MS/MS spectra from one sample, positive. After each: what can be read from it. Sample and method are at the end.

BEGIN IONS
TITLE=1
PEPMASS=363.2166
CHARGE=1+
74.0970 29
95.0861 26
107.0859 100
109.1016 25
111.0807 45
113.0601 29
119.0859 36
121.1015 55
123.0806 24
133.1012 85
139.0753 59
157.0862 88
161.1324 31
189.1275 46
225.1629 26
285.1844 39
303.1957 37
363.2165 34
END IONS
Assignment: Ion C21H31O5+, likely [M+H]+ of C21H30O5; structure open. Retention time: 322 s.
Peak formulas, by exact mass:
- 363.2165: C21H31O5+ (precursor)
- 303.1957: C19H27O3+
- 189.1275: C13H17O+
- 161.1324: C12H17+
- 157.0862: C8H13O3+
- 139.0753: C8H11O2+
- 123.0806: C8H11O+
- 119.0859: C9H11+
- 113.0601: C6H9O2+
- 111.0807: C7H11O+
- 109.1016: C8H13+
- 107.0859: C8H11+
- 95.0861: C7H11+

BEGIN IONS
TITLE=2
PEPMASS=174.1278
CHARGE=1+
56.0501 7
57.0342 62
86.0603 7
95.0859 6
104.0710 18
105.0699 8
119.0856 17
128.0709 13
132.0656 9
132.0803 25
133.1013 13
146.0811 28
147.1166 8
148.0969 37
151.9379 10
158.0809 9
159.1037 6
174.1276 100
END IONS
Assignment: Ion formula probably C12H16N+. Retention time: 323 s.

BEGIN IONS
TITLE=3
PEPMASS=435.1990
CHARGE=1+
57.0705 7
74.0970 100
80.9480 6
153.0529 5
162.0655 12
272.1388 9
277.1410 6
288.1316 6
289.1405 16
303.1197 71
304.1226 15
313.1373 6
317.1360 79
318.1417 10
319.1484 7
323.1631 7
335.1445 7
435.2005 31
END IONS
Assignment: Ion formula probably C21H32NaO8+. This ion alone may not settle the call. Retention time: 324 s.

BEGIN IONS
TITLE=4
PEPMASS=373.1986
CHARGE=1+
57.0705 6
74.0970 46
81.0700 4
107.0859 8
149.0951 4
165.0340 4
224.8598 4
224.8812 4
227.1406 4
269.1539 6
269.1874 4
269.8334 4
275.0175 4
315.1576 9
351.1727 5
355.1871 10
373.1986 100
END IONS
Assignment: Ion formula C20H30NaO5+; adduct and structure open. A better scan would help confirm this. Retention time: 325 s.

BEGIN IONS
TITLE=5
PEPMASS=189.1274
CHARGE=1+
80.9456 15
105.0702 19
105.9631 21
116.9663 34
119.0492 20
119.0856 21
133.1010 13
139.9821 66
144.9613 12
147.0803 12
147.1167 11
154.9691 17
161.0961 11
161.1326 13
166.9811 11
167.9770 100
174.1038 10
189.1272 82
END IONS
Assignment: Ion formula probably C13H17O+. Some main peaks are unassigned, so the spectrum may be mixed. Retention time: 325 s.

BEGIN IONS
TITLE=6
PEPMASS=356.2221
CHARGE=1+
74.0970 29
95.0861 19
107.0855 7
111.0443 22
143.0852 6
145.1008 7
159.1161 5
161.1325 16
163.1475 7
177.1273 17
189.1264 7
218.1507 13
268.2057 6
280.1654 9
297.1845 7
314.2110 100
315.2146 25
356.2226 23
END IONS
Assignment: Ion formula probably C22H30NO3+. Retention time: 325 s.

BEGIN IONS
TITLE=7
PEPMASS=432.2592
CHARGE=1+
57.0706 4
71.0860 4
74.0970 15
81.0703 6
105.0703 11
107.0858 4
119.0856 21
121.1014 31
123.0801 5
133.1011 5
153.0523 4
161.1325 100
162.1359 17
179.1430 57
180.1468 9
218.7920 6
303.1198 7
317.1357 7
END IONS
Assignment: Ion formula probably C21H38NO8+. Retention time: 326 s.
Peak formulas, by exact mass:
- 179.1430: C12H19O+
- 161.1325: C12H17+
- 123.0801: C8H11O+
- 119.0856: C9H11+
- 107.0858: C8H11+
- 105.0703: C8H9+
- 81.0703: C6H9+
- 71.0860: C5H11+

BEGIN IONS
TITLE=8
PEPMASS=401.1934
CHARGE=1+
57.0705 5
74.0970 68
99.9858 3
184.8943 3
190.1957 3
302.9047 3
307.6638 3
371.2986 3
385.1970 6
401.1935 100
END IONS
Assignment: Ion formula C21H30NaO6+; adduct and structure open. This ion alone may not settle the call. Retention time: 327 s.

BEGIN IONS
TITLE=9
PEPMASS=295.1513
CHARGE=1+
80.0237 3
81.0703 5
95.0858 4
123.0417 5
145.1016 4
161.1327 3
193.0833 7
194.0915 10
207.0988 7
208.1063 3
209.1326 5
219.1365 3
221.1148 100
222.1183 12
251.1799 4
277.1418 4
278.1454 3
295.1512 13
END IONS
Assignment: Ion formula probably C14H24NaO5+. The call may need more than this one scan. Retention time: 327 s.
Peak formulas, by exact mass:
- 295.1512: C14H24NaO5+ (precursor)
- 221.1148: C11H18NaO3+
- 207.0988: C10H16NaO3+
- 193.0833: C9H14NaO3+
- 123.0417: C5H8NaO2+
- 81.0703: C6H9+

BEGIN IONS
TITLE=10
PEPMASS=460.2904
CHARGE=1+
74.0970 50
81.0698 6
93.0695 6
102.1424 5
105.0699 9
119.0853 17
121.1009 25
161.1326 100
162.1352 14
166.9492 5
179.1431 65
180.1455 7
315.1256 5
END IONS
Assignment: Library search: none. No confident formula. Small ions: 161.1326 C12H17+, 105.0699 C8H9+, 81.0698 C6H9+, 74.0970 C4H12N+. Retention time: 328 s.

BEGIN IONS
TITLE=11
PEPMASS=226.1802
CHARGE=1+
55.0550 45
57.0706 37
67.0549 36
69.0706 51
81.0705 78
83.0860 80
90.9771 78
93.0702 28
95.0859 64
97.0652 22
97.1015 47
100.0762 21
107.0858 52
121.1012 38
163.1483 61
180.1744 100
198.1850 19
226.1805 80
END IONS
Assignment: Ion formula probably C13H24NO2+. Retention time: 328 s.
Peak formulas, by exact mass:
- 226.1805: C13H24NO2+ (precursor)
- 198.1850: C12H24NO+
- 180.1744: C12H22N+
- 163.1483: C12H19+
- 107.0858: C8H11+
- 100.0762: C5H10NO+
- 97.1015: C7H13+
- 97.0652: C6H9O+
- 95.0859: C7H11+
- 93.0702: C7H9+
- 83.0860: C6H11+
- 81.0705: C6H9+
- 69.0706: C5H9+
- 67.0549: C5H7+
- 57.0706: C4H9+
- 55.0550: C4H7+

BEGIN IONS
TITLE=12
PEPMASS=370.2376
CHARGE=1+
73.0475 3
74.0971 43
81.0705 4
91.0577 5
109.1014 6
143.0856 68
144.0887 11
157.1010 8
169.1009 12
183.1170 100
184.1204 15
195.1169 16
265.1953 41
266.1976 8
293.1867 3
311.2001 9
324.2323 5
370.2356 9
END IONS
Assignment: Ion C23H32NO3+, likely [M+H]+ of C23H31NO3; structure open. Retention time: 330 s.
Peak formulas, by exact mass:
- 370.2356: C23H32NO3+ (precursor)
- 324.2323: C22H30NO+
- 265.1953: C20H25+
- 195.1169: C15H15+
- 183.1170: C14H15+
- 169.1009: C13H13+
- 157.1010: C12H13+
- 143.0856: C11H11+
- 109.1014: C8H13+
- 74.0971: C4H12N+

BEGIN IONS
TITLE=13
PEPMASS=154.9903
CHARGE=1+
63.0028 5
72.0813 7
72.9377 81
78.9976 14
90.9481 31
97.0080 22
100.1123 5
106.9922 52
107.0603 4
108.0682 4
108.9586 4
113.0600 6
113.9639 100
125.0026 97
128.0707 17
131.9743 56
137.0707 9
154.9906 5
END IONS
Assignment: Likely iron adduct ion: FeC4H7N2O+. Retention time: 330 s.

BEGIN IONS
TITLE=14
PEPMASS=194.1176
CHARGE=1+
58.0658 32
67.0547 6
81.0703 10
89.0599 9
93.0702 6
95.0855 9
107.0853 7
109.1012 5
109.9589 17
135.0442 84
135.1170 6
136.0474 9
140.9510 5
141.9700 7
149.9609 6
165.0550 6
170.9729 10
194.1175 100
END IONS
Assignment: Ion C11H16NO2+, likely [M+H]+ of C11H15NO2; structure open. Retention time: 331 s.
Peak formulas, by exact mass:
- 194.1175: C11H16NO2+ (precursor)
- 135.1170: C10H15+
- 135.0442: C8H7O2+
- 109.1012: C8H13+
- 107.0853: C8H11+
- 95.0855: C7H11+
- 93.0702: C7H9+
- 81.0703: C6H9+
- 67.0547: C5H7+
- 58.0658: C3H8N+

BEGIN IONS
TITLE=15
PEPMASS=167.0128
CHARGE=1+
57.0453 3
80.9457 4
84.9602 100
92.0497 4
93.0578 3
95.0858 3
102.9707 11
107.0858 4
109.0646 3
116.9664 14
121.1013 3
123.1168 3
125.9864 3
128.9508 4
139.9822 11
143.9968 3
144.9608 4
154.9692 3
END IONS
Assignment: Reads as inorganic or metal-containing ion. A better scan would help confirm this. Retention time: 332 s.

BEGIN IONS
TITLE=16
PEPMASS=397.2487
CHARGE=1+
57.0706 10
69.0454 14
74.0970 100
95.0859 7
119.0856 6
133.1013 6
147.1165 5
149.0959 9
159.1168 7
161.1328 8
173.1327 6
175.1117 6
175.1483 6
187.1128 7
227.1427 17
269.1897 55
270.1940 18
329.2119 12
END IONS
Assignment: Ion formula probably C24H33N2O3+. Retention time: 332 s.
Peak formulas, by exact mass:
- 329.2119: C21H29O3+
- 269.1897: C19H25O+
- 227.1427: C16H19O+
- 187.1128: C13H15O+
- 175.1483: C13H19+
- 175.1117: C12H15O+
- 173.1327: C13H17+
- 161.1328: C12H17+
- 159.1168: C12H15+
- 149.0959: C10H13O+
- 147.1165: C11H15+
- 119.0856: C9H11+
- 95.0859: C7H11+
- 74.0970: C4H12N+
- 69.0454: C3H5N2+
- 57.0706: C4H9+

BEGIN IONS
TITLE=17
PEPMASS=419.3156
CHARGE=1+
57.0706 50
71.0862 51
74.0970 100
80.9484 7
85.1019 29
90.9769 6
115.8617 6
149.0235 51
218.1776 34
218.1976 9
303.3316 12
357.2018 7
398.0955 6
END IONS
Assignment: Ion C26H43O4+, likely [M+H]+ of C26H42O4; structure open. Likely class: Benzene and substituted derivatives. Retention time: 333 s.
Peak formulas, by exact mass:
- 149.0235: C8H5O3+
- 85.1019: C6H13+
- 71.0862: C5H11+
- 57.0706: C4H9+
Chance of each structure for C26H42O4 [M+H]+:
- Diisononyl phthalate, CC(C)CCCCCCOC(=O)c1ccccc1C(=O)OCCCCCCC(C)C: 0.30
- Bis(3,5,5-trimethylhexyl) phthalate, CC(CCOC(=O)c1ccccc1C(=O)OCCC(C)CC(C)(C)C)CC(C)(C)C: 0.06
- CC(C)CCCCCCCOC(=O)c1ccccc1C(=O)OCCCCCC(C)C: 0.03
- not listed: 0.61

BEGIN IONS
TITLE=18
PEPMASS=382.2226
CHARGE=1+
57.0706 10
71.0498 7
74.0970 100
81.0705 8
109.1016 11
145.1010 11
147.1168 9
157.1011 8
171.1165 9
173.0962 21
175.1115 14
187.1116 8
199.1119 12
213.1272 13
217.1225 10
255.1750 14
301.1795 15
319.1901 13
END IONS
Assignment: Ion formula probably C20H32NO6+. Retention time: 334 s.
Peak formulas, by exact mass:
- 319.1901: C19H27O4+
- 301.1795: C19H25O3+
- 255.1750: C18H23O+
- 217.1225: C14H17O2+
- 199.1119: C14H15O+
- 187.1116: C13H15O+
- 175.1115: C12H15O+
- 173.0962: C12H13O+
- 171.1165: C13H15+
- 157.1011: C12H13+
- 147.1168: C11H15+
- 145.1010: C11H13+
- 109.1016: C8H13+
- 81.0705: C6H9+
- 71.0498: C4H7O+
- 57.0706: C4H9+

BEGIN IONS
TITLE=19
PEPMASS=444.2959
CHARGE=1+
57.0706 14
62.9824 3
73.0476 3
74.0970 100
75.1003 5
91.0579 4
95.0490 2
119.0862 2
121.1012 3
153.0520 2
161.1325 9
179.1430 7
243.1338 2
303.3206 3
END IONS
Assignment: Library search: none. Formula candidates: C23H42NO7+ (score 0.62, explains 56%). If C23H42NO7+: main product ions: 179.1430 C12H19O+, 161.1325 C12H17+, 57.0706 C4H9+. Retention time: 335 s.

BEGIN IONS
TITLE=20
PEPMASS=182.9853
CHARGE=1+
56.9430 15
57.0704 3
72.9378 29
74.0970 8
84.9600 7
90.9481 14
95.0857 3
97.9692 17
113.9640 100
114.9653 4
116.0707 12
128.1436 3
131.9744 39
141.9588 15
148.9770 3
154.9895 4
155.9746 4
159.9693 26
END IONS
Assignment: Reads as inorganic or metal-containing ion. Retention time: 336 s.

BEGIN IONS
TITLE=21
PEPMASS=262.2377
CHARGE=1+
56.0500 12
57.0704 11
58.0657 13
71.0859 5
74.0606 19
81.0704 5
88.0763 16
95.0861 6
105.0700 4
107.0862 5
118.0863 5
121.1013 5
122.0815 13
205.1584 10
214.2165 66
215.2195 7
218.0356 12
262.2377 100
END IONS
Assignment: [M+H]+ of C14H31NO3; a weak lead is N,N-bis(2-hydroxyethyl)decan-1-amine oxide, CCCCCCCCCC[N+]([O-])(CCO)CCO or something close to it. Retention time: 337 s.
Peak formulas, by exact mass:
- 262.2377: C14H32NO3+ (precursor)
- 214.2165: C13H28NO+
- 122.0815: C4H12NO3+
- 118.0863: C5H12NO2+
- 107.0862: C8H11+
- 105.0700: C8H9+
- 95.0861: C7H11+
- 88.0763: C4H10NO+
- 81.0704: C6H9+
- 74.0606: C3H8NO+
- 71.0859: C5H11+
- 58.0657: C3H8N+
- 57.0704: C4H9+
- 56.0500: C3H6N+
Chance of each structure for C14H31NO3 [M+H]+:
- N,N-bis(2-hydroxyethyl)decan-1-amine oxide, CCCCCCCCCC[N+]([O-])(CCO)CCO: 0.61
- not listed: 0.39

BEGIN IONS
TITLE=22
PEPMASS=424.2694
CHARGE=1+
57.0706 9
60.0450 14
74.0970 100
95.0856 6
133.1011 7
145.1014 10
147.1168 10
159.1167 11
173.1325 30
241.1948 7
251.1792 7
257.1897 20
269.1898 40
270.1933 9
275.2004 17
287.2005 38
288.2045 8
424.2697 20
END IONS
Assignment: Ion formula probably C23H38NO6+. Retention time: 337 s.
Peak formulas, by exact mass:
- 424.2697: C23H38NO6+ (precursor)
- 287.2005: C19H27O2+
- 275.2004: C18H27O2+
- 257.1897: C18H25O+
- 241.1948: C18H25+
- 173.1325: C13H17+
- 159.1167: C12H15+
- 147.1168: C11H15+
- 145.1014: C11H13+
- 95.0856: C7H11+
- 57.0706: C4H9+

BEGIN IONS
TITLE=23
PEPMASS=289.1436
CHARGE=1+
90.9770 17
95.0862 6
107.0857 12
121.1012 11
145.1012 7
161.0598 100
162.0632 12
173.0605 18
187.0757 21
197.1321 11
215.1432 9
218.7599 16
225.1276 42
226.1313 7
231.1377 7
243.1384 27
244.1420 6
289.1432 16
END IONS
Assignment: [M+H]+ of C17H20O4; best candidate, uncertain: CC1(C(=O)O)CCCC2(C)c3ccc(O)cc3C(=O)CC12. Retention time: 337 s.
Peak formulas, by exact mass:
- 289.1432: C17H21O4+ (precursor)
- 243.1384: C16H19O2+
- 231.1377: C15H19O2+
- 225.1276: C16H17O+
- 215.1432: C15H19O+
- 197.1321: C15H17+
- 187.0757: C12H11O2+
- 173.0605: C11H9O2+
- 161.0598: C10H9O2+
- 145.1012: C11H13+
- 107.0857: C8H11+
- 95.0862: C7H11+
Chance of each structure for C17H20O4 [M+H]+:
- CC1(C(=O)O)CCCC2(C)c3ccc(O)cc3C(=O)CC12: 0.63
- CC1(C(=O)O)CCCC2(C)c3cc(O)ccc3C(=O)CC12 (in silico): 0.03
- not listed: 0.34

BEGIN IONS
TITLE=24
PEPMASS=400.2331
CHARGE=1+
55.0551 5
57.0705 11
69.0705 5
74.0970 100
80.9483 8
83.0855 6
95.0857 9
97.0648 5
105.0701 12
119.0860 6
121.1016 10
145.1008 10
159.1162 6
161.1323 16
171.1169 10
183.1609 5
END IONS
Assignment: Ion formula probably C20H34NO7+. Retention time: 338 s.
Peak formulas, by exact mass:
- 171.1169: C13H15+
- 161.1323: C12H17+
- 159.1162: C12H15+
- 145.1008: C11H13+
- 119.0860: C9H11+
- 105.0701: C8H9+
- 97.0648: C6H9O+
- 95.0857: C7H11+
- 83.0855: C6H11+
- 74.0970: C4H12N+
- 69.0705: C5H9+
- 57.0705: C4H9+
- 55.0551: C4H7+

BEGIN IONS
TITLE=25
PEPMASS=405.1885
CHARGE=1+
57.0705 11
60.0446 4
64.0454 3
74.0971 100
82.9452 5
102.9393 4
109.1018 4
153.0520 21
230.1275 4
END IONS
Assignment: Ion formula probably C20H30NaO7+. A better scan would help confirm this. Some main peaks are unassigned, so the spectrum may be mixed. Retention time: 338 s.

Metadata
Source given for the study: environmental samples
Acquired on: Q Exactive HF
Preparation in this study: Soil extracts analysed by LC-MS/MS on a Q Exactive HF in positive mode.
Setting: forest
Material: forest soil
Method: positive mode LC-MS/MS, Q Exactive HF
Project: Tuebingen Forest Soil Meta-Metabolome
